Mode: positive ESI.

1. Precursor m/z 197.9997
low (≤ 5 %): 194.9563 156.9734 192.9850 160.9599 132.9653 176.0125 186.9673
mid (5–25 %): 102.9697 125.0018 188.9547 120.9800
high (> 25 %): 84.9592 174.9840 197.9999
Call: Reads as inorganic or metal-containing ion. (p = 0.80). tR 0.5 min.

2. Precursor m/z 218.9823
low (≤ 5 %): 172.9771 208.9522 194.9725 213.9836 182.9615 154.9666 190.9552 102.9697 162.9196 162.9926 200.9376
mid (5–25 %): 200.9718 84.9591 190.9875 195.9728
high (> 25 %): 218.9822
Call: Reads as inorganic or metal-containing ion. (p = 0.80). tR 0.6 min.

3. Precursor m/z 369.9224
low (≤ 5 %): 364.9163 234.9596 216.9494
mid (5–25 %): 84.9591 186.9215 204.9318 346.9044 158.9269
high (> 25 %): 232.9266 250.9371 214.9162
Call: Reads as inorganic or metal-containing ion. (p = 0.80). tR 0.6 min.

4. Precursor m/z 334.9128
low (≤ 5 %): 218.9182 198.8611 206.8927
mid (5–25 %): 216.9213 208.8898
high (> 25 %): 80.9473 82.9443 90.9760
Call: Reads as inorganic or metal-containing ion. (p = 0.80). tR 0.6 min.

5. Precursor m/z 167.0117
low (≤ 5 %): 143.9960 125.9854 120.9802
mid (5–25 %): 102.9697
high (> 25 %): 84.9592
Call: Reads as inorganic or metal-containing ion. (p = 0.80). tR 0.6 min.

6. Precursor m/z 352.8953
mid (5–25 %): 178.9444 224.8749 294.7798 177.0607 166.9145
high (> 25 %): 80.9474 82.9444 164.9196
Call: Reads as inorganic or metal-containing ion. (p = 0.80). tR 0.6 min.

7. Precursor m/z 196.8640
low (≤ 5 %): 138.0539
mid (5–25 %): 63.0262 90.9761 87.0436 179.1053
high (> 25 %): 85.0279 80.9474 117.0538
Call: Unassigned. tR 0.6 min.

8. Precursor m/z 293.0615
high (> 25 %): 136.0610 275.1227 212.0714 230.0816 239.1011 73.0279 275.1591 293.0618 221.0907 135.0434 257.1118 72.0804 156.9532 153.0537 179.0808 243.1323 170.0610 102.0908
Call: Tentative composition C9H18KO8+. This ion alone may not settle the call. Much of the strong signal is not assigned to this ion. tR 0.7 min.

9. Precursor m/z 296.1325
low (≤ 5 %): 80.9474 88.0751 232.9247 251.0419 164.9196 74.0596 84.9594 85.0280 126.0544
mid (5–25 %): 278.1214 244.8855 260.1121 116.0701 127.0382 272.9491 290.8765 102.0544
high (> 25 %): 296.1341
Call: Mass differences fit H2O to 278.1214, 2 H2O to 260.1121, C6H12O6 to 116.0701. Small ions: 127.0382 C6H7O3+, 116.0701 C5H10NO2+, 102.0544 C4H8NO2+, 88.0751 C4H10NO+, 74.0596 C3H8NO+. tR 0.8 min.

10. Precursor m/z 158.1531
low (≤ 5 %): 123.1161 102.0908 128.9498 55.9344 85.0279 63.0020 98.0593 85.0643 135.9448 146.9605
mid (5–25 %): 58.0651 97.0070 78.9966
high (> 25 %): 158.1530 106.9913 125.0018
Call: Tentative composition C9H20NO+. The call may need more than this one scan. tR 0.9 min.

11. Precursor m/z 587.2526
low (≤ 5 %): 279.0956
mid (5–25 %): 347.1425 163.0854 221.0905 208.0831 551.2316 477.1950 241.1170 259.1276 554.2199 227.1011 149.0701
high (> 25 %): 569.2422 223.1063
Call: Mass differences fit H2O to 569.2422, 2 H2O to 551.2316. Ranked ion formulas (unconfirmed): C25H39N4O12+ (score 0.83, explains 100%). If right, neutral C25H38N4O12, [M+H]+. tR 1.0 min.

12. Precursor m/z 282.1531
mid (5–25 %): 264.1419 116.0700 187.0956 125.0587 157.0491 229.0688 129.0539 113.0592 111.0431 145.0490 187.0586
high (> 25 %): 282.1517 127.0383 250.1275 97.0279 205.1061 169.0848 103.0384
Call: Mass differences fit H2O to 264.1419, CH4O to 250.1275. Tentative composition C11H24NO7+. (p = 0.84). tR 1.1 min.

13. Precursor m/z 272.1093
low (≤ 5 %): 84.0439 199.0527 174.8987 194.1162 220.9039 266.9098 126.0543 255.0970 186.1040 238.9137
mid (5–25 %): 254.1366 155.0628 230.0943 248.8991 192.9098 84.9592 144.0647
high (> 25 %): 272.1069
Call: Small ions: 144.0647 C6H10NO3+, 84.0439 C4H6NO+. Commonly read as 84.0439 (glutamate or glutamine fragment), though other structures fit. tR 1.2 min.

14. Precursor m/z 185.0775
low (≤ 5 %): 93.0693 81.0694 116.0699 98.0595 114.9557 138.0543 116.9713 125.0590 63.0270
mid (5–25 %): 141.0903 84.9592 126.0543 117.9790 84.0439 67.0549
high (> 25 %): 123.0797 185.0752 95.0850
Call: Tentative composition C7H14NaO4+. The call may need more than this one scan. tR 1.4 min.

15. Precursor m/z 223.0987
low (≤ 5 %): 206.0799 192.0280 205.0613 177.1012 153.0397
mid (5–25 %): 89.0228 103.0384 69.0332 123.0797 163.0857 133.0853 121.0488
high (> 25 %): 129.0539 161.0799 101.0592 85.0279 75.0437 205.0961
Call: Small ions: 161.0799 C7H13O4+, 103.0384 C4H7O3+, 101.0592 C5H9O2+, 89.0228 C3H5O3+, 75.0437 C3H7O2+. Ranked ion formulas (unconfirmed): C9H19O4S+ (score 0.75, explains 74%). If right, neutral C9H18O4S, [M+H]+. tR 1.4 min.

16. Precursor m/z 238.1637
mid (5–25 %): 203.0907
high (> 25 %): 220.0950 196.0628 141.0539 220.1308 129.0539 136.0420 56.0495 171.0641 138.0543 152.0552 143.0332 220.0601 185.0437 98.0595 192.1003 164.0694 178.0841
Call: Tentative composition C10H24NO5+. This ion alone may not settle the call. tR 1.5 min.

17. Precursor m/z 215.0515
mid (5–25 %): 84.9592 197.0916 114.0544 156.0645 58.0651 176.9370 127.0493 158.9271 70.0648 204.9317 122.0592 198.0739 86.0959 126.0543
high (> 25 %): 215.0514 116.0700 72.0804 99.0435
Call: Small ions: 122.0592 C7H8NO+, 99.0435 C5H7O2+. tR 1.5 min.

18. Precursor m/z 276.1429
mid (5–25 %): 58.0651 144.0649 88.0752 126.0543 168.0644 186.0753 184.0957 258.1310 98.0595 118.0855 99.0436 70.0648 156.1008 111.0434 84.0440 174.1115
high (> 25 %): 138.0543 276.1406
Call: Small ions: 144.0649 C6H10NO3+, 126.0543 C6H8NO2+, 98.0595 C5H8NO+, 88.0752 C4H10NO+, 58.0651 C3H8N+. tR 1.5 min.

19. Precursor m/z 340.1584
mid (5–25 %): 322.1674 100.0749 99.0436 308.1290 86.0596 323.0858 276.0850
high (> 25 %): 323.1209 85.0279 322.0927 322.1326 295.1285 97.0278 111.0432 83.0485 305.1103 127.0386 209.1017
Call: Small ions: 127.0386 C6H7O3+, 111.0432 C6H7O2+, 97.0278 C5H5O2+, 85.0279 C4H5O2+, 83.0485 C5H7O+. tR 1.5 min.

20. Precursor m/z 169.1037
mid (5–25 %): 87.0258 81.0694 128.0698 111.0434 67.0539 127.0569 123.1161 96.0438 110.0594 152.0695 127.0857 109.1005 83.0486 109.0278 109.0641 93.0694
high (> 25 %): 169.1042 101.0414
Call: Mass differences fit C3H6 to 127.0569, C5H8 to 101.0414. Tentative composition C10H17S+. The call may need more than this one scan. (p = 0.84). tR 1.5 min.

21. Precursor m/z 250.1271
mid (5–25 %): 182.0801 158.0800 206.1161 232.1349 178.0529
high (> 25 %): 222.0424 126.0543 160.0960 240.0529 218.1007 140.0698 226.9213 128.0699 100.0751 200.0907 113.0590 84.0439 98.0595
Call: Mass differences fit CH4O to 218.1007. Ion C10H20NO6+, likely [M+H]+ of C10H19NO6; structure open. (p = 0.83). tR 1.6 min.

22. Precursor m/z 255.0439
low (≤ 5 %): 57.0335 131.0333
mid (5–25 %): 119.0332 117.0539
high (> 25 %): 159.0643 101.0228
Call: Small ions: 101.0228 C4H5O3+. Ranked ion formulas (unconfirmed): C8H16O5PS+ (score 0.08, explains 76%). tR 1.6 min.

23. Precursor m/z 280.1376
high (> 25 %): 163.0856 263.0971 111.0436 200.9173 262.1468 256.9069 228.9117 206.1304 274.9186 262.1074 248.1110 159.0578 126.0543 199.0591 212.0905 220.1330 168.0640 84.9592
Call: Mass differences fit CH4O to 248.1110. Tentative composition C11H22NO7+. The call may need more than this one scan. tR 1.6 min.

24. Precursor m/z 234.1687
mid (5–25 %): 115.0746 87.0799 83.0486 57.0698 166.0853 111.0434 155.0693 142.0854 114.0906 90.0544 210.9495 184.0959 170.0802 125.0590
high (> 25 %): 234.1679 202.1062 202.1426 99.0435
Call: Mass differences fit CH4O to 202.1426. Tentative composition C11H24NO4+. (p = 0.53). tR 1.6 min.

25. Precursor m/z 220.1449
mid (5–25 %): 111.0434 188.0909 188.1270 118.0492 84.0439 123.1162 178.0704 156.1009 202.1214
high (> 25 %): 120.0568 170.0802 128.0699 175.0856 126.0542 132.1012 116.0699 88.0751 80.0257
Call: Small ions: 123.1162 C9H15+, 88.0751 C4H10NO+, 84.0439 C4H6NO+. Commonly read as 84.0439 (glutamate or glutamine fragment), though other structures fit. tR 1.7 min.

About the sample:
Listed for the study as a whole: environmental samples, Synechococcus
Instrument: Q Exactive Plus
Preparation in this study: Solid-phase extraction (PPL) of marine DOM; reversed-phase LC-MS/MS, positive mode, Q Exactive Plus.
Method: positive mode MS2, Q Exactive Plus
Material: marine dissolved organic matter mixed with algal extract
Project: DOM Inter-Laboratory-LCMS-2021-Lab030
